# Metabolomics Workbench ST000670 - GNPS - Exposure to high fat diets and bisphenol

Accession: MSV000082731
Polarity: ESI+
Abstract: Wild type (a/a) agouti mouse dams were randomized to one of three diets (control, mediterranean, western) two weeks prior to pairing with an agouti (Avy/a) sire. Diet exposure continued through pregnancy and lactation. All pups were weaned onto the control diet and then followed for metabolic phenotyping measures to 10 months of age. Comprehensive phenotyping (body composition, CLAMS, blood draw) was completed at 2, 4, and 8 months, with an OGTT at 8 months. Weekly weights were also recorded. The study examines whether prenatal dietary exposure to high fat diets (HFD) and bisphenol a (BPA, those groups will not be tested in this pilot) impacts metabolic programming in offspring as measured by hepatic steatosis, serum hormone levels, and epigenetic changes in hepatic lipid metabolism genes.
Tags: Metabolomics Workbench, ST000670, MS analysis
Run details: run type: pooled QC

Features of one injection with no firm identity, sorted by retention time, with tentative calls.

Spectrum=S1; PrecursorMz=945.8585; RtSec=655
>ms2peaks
mass=59.0619, h=3
mass=575.5051, h=7, annotation=C37H67O4+
mass=577.5231, h=3
mass=601.5194, h=19
mass=603.5354, h=52
mass=605.5559, h=4
mass=629.5521, h=9, annotation=C41H73O4+
mass=631.5674, h=100, annotation=C41H75O4+
mass=633.5822, h=28
mass=657.5823, h=10
mass=913.8256, h=4
mass=930.8504, h=19
mass=945.8594, h=55, annotation=C59H113N2O6+ precursor
Assignment: Tentative composition C59H113N2O6+. Another ion of the same compound would help confirm this.

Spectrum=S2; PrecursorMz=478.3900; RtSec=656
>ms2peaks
mass=88.1125, h=100, annotation=C5H14N+
mass=429.3745, h=15
mass=478.3892, h=29, annotation=C29H52NO4+ precursor
Assignment: Tentative composition C29H52NO4+. Class: Steroids and steroid derivatives.

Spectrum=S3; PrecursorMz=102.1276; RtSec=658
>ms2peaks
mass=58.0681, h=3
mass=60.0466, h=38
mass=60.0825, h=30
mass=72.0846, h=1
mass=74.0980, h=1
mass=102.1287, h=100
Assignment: Tentative composition C6H16N+. Possibly formed in the source.

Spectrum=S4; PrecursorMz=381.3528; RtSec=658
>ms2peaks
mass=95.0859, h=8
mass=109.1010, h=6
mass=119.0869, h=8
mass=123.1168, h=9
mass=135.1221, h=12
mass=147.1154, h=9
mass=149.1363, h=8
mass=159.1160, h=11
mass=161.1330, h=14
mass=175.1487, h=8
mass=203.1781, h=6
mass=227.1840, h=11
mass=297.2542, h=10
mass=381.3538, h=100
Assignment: Tentative composition C28H45+.

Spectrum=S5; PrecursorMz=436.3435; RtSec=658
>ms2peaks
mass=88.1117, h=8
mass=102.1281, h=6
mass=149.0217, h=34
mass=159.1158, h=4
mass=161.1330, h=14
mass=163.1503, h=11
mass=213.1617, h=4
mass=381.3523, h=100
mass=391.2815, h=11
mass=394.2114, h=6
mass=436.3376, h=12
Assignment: Tentative composition C26H46NO4+. Some main peaks are unassigned, so the spectrum may be mixed.

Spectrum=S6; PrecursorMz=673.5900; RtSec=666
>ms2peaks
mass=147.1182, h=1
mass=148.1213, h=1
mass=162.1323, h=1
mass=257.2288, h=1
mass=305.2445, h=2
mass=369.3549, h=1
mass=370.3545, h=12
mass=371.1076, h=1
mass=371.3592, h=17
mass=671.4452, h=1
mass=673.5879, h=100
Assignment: Tentative composition C47H77O2+. Another ion of the same compound would help confirm this.

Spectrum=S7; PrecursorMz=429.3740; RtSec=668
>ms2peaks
mass=147.1155, h=7, annotation=C11H15+
mass=149.1304, h=4
mass=159.1173, h=3
mass=161.1312, h=9, annotation=C12H17+
mass=163.1092, h=4
mass=165.0901, h=16, annotation=C10H13O2+
mass=175.1485, h=6, annotation=C13H19+
mass=215.1806, h=4, annotation=C16H23+
mass=243.2087, h=3
mass=301.2918, h=7
mass=313.2910, h=4, annotation=C23H37+
mass=383.3318, h=21, annotation=C27H43O+ (loss of C2H6O)
mass=383.3671, h=100, annotation=C28H47+ (loss of CH2O2)
mass=429.3720, h=44, annotation=C29H49O2+ precursor
Assignment: Ion formula C29H49O2+; adduct and structure open. Class: Prenol lipids. A better scan would help confirm this.

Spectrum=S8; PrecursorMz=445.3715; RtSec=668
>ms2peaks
mass=139.0756, h=6, annotation=C8H11O2+
mass=149.0957, h=8, annotation=C10H13O+
mass=165.0909, h=32, annotation=C10H13O2+
mass=257.2310, h=7
mass=287.2772, h=7
mass=301.2923, h=19
mass=313.2934, h=8
mass=369.3513, h=7, annotation=C27H45+ (loss of C2H4O3)
mass=383.3315, h=15, annotation=C27H43O+ (loss of C2H6O2)
mass=383.3646, h=95, annotation=C28H47+ (loss of CH2O3)
mass=401.3455, h=7
mass=417.3654, h=7
mass=429.3712, h=100
mass=445.3667, h=23, annotation=C29H49O3+ precursor
Assignment: Tentative composition C29H49O3+. The call may need more than this one scan.

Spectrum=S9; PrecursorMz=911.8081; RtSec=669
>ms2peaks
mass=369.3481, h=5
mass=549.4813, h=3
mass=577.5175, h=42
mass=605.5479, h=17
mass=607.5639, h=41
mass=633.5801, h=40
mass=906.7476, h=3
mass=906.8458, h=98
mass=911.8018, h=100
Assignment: Ion formula C57H108NaO6+; adduct and structure open. Class: Glycerolipids. Another ion of the same compound would help confirm this.

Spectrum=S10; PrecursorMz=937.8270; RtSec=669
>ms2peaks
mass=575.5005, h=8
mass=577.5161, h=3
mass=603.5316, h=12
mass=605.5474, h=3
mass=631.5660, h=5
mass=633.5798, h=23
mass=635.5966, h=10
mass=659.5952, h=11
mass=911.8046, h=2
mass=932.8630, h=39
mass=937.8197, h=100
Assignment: Tentative composition C59H110NaO6+.

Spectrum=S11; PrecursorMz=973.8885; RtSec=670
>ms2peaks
mass=591.5752, h=5, annotation=C39H75O3+
mass=594.5883, h=5
mass=595.6025, h=5, annotation=C39H79O3+
mass=599.5007, h=5, annotation=C34H67N2O6+
mass=617.5792, h=3
mass=641.5886, h=5, annotation=C43H77O3+
mass=643.5971, h=31
mass=674.6112, h=4, annotation=C43H80NO4+
mass=923.8369, h=16
mass=932.8650, h=8, annotation=C59H114NO6+ (loss of C2H3N)
mass=937.8184, h=67
mass=940.8475, h=100
mass=956.8589, h=3
mass=973.8915, h=48, annotation=C61H117N2O6+ precursor
Assignment: Tentative composition C61H117N2O6+. Another ion of the same compound would help confirm this.

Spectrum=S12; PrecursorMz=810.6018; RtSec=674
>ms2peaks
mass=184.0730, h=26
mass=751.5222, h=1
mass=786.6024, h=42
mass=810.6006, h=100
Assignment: Ion formula C46H85NO8P+; adduct and structure open.

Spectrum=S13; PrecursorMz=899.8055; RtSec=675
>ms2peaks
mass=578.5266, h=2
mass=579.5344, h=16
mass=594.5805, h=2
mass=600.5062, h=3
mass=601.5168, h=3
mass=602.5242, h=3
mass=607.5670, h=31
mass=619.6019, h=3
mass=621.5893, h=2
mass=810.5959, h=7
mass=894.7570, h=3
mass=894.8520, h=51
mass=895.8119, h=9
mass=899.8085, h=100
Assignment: Tentative composition C56H108NaO6+.

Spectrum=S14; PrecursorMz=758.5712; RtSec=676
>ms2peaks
mass=147.1161, h=2
mass=184.0726, h=27, annotation=C5H15NO4P+
mass=259.2411, h=2
mass=369.3519, h=100, annotation=C27H45+
mass=515.4111, h=3
mass=690.6180, h=15
mass=758.5693, h=91, annotation=C42H81NO8P+ precursor
Assignment: Ion C42H81NO8P+, likely [M+H]+ of C42H80NO8P; structure open.

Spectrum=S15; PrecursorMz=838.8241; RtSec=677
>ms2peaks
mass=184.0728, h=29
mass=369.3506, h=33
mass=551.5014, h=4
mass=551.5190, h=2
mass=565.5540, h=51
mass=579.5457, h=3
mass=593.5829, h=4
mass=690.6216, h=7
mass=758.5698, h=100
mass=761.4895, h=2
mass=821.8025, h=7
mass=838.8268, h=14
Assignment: Ion formula C53H108NO5+; adduct and structure open.

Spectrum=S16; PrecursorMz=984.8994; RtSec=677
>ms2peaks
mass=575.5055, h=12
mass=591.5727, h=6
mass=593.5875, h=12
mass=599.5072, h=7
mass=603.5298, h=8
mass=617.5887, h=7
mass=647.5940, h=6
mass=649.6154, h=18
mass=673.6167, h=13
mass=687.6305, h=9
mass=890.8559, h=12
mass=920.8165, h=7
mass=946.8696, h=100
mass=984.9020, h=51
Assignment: Ion formula C63H118NO6+; adduct and structure open. A better scan would help confirm this.

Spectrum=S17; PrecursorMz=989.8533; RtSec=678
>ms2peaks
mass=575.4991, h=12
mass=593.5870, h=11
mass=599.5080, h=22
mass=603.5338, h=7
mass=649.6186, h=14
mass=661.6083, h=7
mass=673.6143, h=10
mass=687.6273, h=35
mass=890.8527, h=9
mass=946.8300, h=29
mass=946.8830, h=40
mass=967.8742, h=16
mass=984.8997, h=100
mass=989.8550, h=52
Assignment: Ion formula C63H114NaO6+; adduct and structure open. Another ion of the same compound would help confirm this.

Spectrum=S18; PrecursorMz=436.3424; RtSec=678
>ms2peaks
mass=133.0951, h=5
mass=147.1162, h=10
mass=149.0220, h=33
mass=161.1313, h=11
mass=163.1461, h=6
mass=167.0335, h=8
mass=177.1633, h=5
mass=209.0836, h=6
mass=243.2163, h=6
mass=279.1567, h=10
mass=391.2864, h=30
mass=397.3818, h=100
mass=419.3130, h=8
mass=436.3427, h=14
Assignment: Tentative composition C26H46NO4+. Some main peaks are unassigned, so the spectrum may be mixed.

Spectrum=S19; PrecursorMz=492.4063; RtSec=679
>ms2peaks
mass=60.0815, h=3
mass=102.1276, h=100, annotation=C6H16N+
mass=391.2842, h=3
mass=397.3844, h=8, annotation=C29H49+ (loss of CH5NO4)
mass=419.2400, h=3
mass=475.2903, h=3
mass=478.3909, h=45, annotation=C29H52NO4+ (loss of CH2)
mass=492.4056, h=19, annotation=C30H54NO4+ precursor
Assignment: Tentative composition C30H54NO4+.

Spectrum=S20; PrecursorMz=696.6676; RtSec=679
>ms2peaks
mass=147.1154, h=4, annotation=C11H15+
mass=327.2277, h=9
mass=328.2389, h=6
mass=369.3520, h=37, annotation=C27H45+
mass=397.3824, h=100, annotation=C29H49+
mass=478.3859, h=9
mass=492.3998, h=10
mass=498.1559, h=5
mass=557.1625, h=19
mass=581.5482, h=15
mass=616.1786, h=89
mass=616.5082, h=6
mass=676.2243, h=4
mass=696.6634, h=27, annotation=C47H86NO2+ precursor
Assignment: Ion C47H86NO2+, likely [M+NH4]+ of C47H82O2; structure open. Class: Steroids and steroid derivatives.
Structure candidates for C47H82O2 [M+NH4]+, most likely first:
- SE 29:1/18:1, CCCCCCCCC=CCCCCCCCC(=O)OC1CCC2(C)C(=CCC3C2CCC2(C)C(C(C)CCC(CC)C(C)C)CCC32)C1: 0.14
- CCCCCCCCCC=CCCCCCCCC(=O)OC1CCC2(C)C(=CCC3C2CCC2(C)C(C(C)CCC(C)C(C)C)CCC32)C1: 0.13
- CCCCCCCCCCCCCCCCCCC(=O)OC1CCC2(C)C(=CCC3C2CCC2(C)C(C(C)C=CC(C)C(C)C)CCC32)C1: 0.07
- CC=C(CCC(C)C1CCC2C3CC=C4CC(OC(=O)CCCCCCCCCCCCCCCCC)CCC4(C)C3CCC12C)C(C)C: 0.04
- none of these: 0.62

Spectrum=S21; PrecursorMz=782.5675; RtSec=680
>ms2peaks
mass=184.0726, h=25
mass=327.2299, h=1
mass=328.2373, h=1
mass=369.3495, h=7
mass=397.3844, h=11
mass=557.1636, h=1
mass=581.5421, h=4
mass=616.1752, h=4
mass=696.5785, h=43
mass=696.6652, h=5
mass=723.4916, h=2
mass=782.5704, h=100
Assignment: Tentative composition C44H81NO8P+.

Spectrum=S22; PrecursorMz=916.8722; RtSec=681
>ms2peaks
mass=575.5059, h=2
mass=589.5575, h=5, annotation=C39H73O3+
mass=593.5875, h=2
mass=601.5191, h=19
mass=615.5820, h=2
mass=617.5869, h=60, annotation=C41H77O3+
mass=619.6032, h=100, annotation=C41H79O3+
mass=629.5496, h=2
mass=643.6037, h=11, annotation=C43H79O3+
mass=899.8447, h=17, annotation=C59H111O5+ (loss of NH3)
mass=916.8718, h=90, annotation=C59H114NO5+ precursor
Assignment: Tentative composition C59H114NO5+.

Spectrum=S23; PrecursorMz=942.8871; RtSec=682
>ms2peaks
mass=577.5209, h=21, annotation=C37H69O4+
mass=599.5071, h=5
mass=601.5209, h=6, annotation=C39H69O4+
mass=605.5521, h=11, annotation=C39H73O4+
mass=619.6041, h=8, annotation=C41H79O3+
mass=633.5825, h=10, annotation=C41H77O4+
mass=635.5977, h=29, annotation=C41H79O4+
mass=643.6034, h=26, annotation=C43H79O3+
mass=645.6199, h=68, annotation=C43H81O3+
mass=647.6339, h=5, annotation=C43H83O3+
mass=661.6129, h=30, annotation=C43H81O4+
mass=925.8629, h=24, annotation=C61H113O5+ (loss of NH3)
mass=934.8806, h=95
mass=942.8857, h=100, annotation=C61H116NO5+ precursor
Assignment: Tentative composition C61H116NO5+.

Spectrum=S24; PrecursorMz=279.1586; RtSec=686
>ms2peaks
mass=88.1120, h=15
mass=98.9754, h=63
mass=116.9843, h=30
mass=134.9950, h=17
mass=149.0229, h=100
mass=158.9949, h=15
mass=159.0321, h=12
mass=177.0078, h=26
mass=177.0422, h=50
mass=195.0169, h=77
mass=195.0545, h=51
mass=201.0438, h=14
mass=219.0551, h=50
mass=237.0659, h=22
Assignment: Ion C16H23O4+, likely [M+H]+ of C16H22O4; structure open. Some main peaks are unassigned, so the spectrum may be mixed.

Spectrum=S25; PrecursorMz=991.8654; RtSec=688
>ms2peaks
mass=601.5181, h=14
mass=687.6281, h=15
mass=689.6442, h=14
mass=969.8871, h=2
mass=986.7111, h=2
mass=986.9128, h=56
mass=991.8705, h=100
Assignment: Tentative composition C63H116NaO6+.

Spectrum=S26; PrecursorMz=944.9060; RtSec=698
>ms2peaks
mass=184.0725, h=10
mass=575.5067, h=4
mass=601.5187, h=10
mass=603.5367, h=5, annotation=C39H71O4+
mass=617.5876, h=16, annotation=C41H77O3+
mass=621.6171, h=3
mass=629.5505, h=6
mass=643.6028, h=8, annotation=C43H79O3+
mass=645.6195, h=40, annotation=C43H81O3+
mass=647.6339, h=93, annotation=C43H83O3+
mass=671.6344, h=14, annotation=C45H83O3+
mass=758.5724, h=68
mass=927.8784, h=21, annotation=C61H115O5+ (loss of NH3)
mass=944.8993, h=100, annotation=C61H118NO5+ precursor
Assignment: Tentative composition C61H118NO5+.

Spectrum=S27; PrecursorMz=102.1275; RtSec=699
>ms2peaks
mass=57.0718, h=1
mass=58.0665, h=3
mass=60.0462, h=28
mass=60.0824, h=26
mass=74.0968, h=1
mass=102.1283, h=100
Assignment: Tentative composition C6H16N+.

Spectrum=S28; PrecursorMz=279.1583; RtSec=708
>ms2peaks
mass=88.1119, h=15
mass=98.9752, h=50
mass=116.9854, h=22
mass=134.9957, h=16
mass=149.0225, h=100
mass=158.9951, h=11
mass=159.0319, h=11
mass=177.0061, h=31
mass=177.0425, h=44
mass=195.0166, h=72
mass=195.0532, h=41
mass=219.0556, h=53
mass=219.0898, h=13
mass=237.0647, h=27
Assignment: Ion C16H23O4+, likely [M+H]+ of C16H22O4; structure open. Some main peaks are unassigned, so the spectrum may be mixed.

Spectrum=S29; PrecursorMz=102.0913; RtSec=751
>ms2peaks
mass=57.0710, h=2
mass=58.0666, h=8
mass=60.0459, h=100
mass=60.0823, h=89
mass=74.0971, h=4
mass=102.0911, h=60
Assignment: Tentative composition C5H12NO+.
